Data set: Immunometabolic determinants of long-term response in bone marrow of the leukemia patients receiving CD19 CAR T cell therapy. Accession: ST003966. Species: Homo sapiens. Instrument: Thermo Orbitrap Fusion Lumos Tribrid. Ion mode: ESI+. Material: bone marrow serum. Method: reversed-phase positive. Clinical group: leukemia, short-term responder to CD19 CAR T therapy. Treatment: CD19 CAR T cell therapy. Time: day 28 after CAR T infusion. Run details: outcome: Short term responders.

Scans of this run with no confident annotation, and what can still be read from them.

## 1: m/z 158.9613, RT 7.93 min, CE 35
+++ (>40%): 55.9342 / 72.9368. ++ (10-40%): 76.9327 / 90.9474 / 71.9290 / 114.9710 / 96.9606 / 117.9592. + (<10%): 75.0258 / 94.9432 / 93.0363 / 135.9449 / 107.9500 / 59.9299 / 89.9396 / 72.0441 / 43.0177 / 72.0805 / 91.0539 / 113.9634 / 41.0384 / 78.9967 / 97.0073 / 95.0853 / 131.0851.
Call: Likely inorganic or metal-containing ion.

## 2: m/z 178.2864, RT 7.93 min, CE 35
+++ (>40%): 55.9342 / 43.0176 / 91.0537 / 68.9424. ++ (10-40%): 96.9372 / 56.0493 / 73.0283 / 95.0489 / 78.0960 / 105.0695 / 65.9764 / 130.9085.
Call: Formula: undetermined. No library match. The spectrum may be mixed.

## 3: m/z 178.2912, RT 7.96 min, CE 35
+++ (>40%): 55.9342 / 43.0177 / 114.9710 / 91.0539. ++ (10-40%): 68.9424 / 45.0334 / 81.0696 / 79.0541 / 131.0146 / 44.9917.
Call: Formula: undetermined. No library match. The spectrum may be mixed.

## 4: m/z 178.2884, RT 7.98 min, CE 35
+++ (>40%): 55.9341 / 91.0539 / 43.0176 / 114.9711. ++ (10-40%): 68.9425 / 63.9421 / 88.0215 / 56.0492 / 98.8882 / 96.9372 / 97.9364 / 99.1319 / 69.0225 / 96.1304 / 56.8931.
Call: Formula: undetermined. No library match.

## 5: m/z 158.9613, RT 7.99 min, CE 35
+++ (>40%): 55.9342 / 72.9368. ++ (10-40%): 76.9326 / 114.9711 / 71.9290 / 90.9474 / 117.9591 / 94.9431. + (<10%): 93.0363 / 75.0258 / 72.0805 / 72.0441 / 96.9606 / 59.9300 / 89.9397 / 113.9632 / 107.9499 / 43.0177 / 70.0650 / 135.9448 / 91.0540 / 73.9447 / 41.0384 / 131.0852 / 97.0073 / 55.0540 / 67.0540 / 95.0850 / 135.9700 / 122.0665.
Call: Likely iron adduct ion: FeC3H5NO3+.

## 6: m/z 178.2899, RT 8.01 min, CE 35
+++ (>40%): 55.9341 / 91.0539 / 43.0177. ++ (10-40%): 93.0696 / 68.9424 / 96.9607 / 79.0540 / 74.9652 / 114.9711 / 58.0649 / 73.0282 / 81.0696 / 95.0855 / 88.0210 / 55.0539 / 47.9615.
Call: Formula: undetermined. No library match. The spectrum may be mixed.

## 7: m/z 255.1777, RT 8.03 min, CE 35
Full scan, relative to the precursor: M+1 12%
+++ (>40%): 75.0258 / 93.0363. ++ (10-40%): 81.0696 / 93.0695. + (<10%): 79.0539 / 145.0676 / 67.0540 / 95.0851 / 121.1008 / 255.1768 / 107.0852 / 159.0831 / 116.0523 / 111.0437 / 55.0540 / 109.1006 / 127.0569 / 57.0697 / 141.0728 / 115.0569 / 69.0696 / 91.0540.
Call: Tentative formulas, best first: C15H27OS+ (94% of fragment height). Under C15H27OS+: fragment formulas: 159.0831 C8H15OS+, 145.0676 C7H13OS+, 121.1008 C9H13+, 107.0852 C8H11+, 95.0851 C7H11+, 93.0695 C7H9+, 93.0363 C3H9OS+, 81.0696 C6H9+, 79.0539 C6H7+, 75.0258 C3H7S+, 67.0540 C5H7+. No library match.

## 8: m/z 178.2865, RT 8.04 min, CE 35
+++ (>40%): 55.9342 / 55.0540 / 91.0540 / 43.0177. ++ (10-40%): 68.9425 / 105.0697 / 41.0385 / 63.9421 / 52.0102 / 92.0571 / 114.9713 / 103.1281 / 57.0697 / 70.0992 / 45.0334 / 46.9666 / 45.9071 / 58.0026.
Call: Formula: undetermined. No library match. The spectrum may be mixed.

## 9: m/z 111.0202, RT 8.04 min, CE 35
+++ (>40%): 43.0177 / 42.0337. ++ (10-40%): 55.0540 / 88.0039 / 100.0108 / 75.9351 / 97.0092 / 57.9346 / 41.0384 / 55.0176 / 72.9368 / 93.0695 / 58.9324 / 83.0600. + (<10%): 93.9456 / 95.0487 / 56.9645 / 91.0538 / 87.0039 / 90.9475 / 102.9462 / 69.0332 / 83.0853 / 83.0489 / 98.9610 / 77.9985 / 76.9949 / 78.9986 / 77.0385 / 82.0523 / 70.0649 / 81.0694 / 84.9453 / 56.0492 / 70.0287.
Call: Small ions: 55.0176 C3H3O+, 43.0177 C2H3O+. Formula: undetermined. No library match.

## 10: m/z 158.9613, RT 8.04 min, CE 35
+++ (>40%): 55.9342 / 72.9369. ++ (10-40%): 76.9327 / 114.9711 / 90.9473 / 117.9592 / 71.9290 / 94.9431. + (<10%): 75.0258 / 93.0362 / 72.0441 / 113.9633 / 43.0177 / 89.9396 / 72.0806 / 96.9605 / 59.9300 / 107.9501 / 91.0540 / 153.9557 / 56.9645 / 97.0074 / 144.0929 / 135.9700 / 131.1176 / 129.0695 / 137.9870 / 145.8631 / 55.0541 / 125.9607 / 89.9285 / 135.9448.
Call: Likely inorganic or metal-containing ion.

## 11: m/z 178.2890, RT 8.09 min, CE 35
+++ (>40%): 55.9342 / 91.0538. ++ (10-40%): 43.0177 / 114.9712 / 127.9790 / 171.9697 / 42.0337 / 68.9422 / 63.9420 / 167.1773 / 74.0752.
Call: Formula: undetermined. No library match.

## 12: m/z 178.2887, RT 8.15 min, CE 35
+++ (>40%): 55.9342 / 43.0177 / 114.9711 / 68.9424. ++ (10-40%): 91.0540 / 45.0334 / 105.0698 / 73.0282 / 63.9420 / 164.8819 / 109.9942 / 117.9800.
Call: Formula: undetermined. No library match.

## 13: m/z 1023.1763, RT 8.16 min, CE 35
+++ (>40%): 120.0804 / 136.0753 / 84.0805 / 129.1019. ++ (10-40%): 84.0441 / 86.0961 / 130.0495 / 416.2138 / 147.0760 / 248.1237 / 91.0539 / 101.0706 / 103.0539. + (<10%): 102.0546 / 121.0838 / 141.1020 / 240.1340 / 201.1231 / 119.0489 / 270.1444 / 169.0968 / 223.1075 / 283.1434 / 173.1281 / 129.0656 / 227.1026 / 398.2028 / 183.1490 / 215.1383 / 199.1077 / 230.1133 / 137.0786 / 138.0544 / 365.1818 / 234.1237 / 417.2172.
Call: Small ions: 173.1281 C8H17N2O2+, 169.0968 C8H13N2O2+, 147.0760 C5H11N2O3+, 141.1020 C7H13N2O+, 136.0753 C8H10NO+, 130.0495 C5H8NO3+, 129.1019 C6H13N2O+, 129.0656 C5H9N2O2+, 120.0804 C8H10N+, 103.0539 C8H7+, 102.0546 C4H8NO2+, 101.0706 C4H9N2O+, 91.0539 C7H7+, 86.0961 C5H12N+, 84.0805 C5H10N+, 84.0441 C4H6NO+. Formula: undetermined. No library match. The spectrum may be mixed.

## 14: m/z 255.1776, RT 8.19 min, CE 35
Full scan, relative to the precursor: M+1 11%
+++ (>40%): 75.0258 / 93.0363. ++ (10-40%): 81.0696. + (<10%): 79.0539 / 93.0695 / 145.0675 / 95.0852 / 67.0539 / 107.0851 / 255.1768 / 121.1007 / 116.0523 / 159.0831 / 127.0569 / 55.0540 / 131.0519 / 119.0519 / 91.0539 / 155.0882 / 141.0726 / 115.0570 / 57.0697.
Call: Tentative formulas, best first: C15H27OS+ (96% of fragment height). Under C15H27OS+: fragments: 159.0831 C8H15OS+, 145.0675 C7H13OS+, 121.1007 C9H13+, 107.0851 C8H11+, 95.0852 C7H11+, 93.0695 C7H9+, 93.0363 C3H9OS+, 81.0696 C6H9+, 79.0539 C6H7+, 75.0258 C3H7S+, 67.0539 C5H7+. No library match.

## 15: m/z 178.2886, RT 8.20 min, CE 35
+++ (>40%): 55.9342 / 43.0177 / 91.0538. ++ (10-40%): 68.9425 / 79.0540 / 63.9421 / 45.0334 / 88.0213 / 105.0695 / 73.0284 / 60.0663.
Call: Formula: undetermined. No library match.

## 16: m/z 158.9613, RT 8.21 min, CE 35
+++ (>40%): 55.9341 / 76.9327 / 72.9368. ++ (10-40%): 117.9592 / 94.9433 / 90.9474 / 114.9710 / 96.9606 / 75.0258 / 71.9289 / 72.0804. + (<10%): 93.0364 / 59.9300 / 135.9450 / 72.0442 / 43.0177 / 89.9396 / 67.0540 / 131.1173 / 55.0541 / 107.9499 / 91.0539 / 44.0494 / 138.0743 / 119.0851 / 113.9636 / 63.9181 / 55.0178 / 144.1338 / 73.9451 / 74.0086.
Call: Likely inorganic or metal-containing ion.
